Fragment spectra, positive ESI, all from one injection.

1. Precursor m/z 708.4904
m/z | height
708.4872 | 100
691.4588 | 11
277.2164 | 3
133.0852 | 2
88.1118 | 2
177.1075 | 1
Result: C36H70NO12+; most likely C36H66O12 as [M+NH4]+. No structure assigned. tR 1097 s.

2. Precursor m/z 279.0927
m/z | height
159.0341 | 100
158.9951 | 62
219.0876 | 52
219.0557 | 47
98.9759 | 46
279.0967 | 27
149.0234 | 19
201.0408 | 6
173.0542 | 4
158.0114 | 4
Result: Likely metal adduct ion. tR 1091 s.

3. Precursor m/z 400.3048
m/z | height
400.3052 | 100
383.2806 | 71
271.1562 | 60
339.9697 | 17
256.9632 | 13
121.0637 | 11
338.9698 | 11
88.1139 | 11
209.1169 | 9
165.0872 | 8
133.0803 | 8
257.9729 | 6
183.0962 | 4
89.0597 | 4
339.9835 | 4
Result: Composition C22H42NO5+; not identified further. A better scan would help confirm this. tR 1094 s.

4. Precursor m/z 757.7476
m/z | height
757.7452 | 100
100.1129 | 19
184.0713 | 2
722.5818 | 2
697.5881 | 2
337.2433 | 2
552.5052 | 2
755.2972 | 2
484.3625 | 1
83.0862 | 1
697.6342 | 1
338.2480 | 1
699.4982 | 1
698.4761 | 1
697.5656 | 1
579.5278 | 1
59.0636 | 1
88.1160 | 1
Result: Fragments with one fitting formula: 100.1129 C6H14N+, 83.0862 C6H11+. tR 544 s.

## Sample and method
Species: Rattus norvegicus
Material: isolated skeletal muscle mitochondria (gastrocnemius)
Strain: low capacity runner (LCR)
Treatment: rest (no exercise)
Method: positive mode
Project: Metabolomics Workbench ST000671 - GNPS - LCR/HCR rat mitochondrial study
Keywords: Metabolomics Workbench, ST000671, MS analysis
